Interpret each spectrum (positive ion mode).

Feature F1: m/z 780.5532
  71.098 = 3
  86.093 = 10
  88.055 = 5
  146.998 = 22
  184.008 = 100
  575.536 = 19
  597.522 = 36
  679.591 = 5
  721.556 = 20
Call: Tentative composition C44H79NO8P+. tR 51.6 min.

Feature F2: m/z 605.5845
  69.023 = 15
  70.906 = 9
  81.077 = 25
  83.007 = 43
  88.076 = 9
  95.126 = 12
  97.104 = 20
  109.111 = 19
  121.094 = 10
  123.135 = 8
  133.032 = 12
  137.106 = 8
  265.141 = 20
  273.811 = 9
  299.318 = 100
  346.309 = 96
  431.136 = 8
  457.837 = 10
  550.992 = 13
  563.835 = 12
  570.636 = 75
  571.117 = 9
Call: Unassigned. tR 51.6 min.

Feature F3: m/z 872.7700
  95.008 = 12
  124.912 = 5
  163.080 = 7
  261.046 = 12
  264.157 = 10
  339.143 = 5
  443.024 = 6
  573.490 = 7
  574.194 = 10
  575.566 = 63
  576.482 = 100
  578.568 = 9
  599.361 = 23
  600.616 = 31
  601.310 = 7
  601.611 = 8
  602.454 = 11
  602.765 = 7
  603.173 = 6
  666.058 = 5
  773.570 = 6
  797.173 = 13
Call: Tentative composition C55H102NO6+. Much of the strong signal is not assigned to this ion. tR 51.6 min.

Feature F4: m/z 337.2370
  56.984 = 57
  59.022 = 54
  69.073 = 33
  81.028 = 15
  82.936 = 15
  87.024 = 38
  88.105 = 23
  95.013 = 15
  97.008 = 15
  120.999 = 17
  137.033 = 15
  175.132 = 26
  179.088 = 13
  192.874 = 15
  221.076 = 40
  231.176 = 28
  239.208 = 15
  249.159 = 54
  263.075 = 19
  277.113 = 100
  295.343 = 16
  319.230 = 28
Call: Tentative composition C20H33O4+. Much of the strong signal is not assigned to this ion. tR 51.6 min.

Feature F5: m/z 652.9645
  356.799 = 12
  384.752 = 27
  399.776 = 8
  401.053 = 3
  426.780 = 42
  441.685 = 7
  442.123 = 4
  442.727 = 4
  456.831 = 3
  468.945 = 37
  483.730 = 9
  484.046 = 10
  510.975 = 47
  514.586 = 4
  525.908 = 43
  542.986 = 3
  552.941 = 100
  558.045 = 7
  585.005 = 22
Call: Reads as inorganic or metal-containing ion. tR 51.6 min.

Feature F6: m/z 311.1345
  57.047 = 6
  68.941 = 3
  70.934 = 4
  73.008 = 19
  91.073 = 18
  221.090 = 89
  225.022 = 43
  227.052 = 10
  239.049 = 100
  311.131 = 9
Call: Reads as siloxane background ion. A better scan would help confirm this. tR 51.6 min.

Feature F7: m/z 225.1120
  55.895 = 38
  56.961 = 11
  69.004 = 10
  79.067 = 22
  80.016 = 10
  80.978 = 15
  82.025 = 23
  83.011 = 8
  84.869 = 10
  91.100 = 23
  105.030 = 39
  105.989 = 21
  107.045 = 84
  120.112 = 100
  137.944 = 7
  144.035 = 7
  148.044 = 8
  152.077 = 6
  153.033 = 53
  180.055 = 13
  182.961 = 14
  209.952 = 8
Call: Composition C12H17O4+; not identified further. A better scan would help confirm this. Much of the strong signal is not assigned to this ion. tR 51.6 min.

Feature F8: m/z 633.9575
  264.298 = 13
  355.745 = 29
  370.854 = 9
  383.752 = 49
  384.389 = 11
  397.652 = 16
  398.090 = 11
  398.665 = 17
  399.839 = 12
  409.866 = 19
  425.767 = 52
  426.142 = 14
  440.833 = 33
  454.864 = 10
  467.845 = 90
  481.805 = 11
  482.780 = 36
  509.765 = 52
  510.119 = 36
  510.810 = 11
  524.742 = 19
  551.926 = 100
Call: Reads as inorganic or metal-containing ion. tR 51.6 min.

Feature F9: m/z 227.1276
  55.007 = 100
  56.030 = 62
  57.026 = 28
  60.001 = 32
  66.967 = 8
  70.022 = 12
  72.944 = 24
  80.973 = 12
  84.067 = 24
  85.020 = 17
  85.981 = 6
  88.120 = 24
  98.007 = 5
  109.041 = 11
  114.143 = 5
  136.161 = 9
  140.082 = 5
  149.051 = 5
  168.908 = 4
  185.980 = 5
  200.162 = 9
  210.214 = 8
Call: Composition C12H19O4+; not identified further. A better scan would help confirm this. Much of the strong signal is not assigned to this ion. tR 51.6 min.

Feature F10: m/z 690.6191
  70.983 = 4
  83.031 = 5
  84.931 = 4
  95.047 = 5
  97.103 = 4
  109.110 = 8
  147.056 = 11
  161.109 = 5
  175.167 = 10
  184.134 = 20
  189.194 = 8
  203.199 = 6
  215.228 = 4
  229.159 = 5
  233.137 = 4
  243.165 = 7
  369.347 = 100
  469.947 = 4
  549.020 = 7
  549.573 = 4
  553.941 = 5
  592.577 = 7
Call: Tentative composition C47H80NO2+. Much of the strong signal is not assigned to this ion. tR 51.6 min.

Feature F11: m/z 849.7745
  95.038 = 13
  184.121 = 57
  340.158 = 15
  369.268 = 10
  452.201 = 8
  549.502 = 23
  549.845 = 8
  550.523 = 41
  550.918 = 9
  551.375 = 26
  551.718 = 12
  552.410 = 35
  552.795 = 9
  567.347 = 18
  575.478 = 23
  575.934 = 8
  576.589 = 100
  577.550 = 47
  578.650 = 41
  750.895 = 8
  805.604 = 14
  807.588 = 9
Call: Tentative composition C53H102NO6+. What was isolated is the M+1 isotope of that ion. tR 51.6 min.

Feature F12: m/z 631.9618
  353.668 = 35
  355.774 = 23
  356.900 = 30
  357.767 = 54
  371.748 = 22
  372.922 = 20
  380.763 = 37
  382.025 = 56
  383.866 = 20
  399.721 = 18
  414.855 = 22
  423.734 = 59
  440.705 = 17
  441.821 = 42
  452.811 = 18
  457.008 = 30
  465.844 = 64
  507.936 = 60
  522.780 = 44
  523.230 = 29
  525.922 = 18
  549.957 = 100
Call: Reads as inorganic or metal-containing ion. tR 51.6 min.

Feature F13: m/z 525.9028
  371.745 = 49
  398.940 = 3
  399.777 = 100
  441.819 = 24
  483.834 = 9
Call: Reads as inorganic or metal-containing ion. tR 51.6 min.

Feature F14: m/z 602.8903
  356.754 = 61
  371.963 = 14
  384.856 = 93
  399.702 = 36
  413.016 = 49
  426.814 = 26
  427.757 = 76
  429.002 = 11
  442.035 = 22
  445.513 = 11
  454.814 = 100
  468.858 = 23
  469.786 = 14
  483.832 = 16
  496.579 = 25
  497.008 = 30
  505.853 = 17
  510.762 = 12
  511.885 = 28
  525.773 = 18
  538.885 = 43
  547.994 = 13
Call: Reads as inorganic or metal-containing ion. tR 51.6 min.

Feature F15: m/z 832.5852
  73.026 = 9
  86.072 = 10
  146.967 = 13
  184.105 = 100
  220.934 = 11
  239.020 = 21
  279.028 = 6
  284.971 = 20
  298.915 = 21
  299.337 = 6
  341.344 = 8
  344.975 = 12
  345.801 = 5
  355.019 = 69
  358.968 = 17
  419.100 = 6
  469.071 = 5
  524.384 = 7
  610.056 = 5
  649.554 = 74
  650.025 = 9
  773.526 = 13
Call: Tentative composition C48H83NO8P+. A better scan would help confirm this. tR 51.6 min.

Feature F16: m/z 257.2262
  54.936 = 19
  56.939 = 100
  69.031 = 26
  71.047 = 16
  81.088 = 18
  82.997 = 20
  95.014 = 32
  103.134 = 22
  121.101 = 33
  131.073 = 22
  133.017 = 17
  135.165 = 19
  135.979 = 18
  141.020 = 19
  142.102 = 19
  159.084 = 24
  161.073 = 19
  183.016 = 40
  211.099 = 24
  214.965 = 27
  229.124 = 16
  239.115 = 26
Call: No annotation. tR 51.6 min.

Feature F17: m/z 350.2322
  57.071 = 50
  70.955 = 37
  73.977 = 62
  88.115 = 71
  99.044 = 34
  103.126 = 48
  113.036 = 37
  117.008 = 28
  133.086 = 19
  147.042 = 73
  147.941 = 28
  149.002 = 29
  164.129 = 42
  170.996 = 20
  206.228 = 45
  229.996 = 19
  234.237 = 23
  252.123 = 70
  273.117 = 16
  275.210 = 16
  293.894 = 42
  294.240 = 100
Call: Tentative composition C20H32NO4+. Much of the strong signal is not assigned to this ion. tR 51.6 min.

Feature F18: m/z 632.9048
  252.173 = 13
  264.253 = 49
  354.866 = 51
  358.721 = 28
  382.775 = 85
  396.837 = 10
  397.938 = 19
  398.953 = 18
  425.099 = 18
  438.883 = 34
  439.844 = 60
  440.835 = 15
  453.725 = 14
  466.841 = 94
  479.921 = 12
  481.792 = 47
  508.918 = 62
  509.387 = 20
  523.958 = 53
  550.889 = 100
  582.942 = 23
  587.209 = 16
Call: Reads as inorganic or metal-containing ion. tR 51.6 min.

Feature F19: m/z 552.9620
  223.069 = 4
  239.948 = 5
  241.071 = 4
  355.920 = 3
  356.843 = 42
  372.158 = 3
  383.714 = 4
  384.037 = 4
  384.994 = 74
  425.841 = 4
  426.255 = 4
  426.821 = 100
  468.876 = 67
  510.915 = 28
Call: Reads as inorganic or metal-containing ion. tR 51.7 min.

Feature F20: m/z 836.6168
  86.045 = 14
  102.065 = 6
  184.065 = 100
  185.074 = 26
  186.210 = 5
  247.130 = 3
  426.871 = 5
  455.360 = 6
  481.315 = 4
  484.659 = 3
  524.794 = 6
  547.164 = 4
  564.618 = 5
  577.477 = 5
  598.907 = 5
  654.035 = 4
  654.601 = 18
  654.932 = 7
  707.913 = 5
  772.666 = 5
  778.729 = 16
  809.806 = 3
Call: Tentatively the lipid PA 45:6 (C48H83O8P, [M+NH4]+). tR 51.7 min.
Peak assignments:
- 654.601: C40H80NO5+

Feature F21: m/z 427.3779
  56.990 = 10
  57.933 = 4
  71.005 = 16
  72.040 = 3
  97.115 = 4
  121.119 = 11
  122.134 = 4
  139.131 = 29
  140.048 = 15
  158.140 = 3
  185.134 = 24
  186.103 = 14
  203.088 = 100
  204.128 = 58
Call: Composition C26H51O4+; not identified further. A better scan would help confirm this. Much of the strong signal is not assigned to this ion. tR 51.7 min.

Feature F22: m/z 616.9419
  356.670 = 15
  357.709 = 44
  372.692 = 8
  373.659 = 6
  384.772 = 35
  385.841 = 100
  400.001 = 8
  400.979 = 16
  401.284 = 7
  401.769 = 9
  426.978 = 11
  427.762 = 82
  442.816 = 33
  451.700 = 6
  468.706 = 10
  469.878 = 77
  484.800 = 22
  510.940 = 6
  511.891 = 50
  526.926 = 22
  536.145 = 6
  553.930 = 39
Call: Reads as inorganic or metal-containing ion. tR 51.7 min.

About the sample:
Organism or sample type: Homo sapiens
MS platform: Orbitrap Eclipse
Study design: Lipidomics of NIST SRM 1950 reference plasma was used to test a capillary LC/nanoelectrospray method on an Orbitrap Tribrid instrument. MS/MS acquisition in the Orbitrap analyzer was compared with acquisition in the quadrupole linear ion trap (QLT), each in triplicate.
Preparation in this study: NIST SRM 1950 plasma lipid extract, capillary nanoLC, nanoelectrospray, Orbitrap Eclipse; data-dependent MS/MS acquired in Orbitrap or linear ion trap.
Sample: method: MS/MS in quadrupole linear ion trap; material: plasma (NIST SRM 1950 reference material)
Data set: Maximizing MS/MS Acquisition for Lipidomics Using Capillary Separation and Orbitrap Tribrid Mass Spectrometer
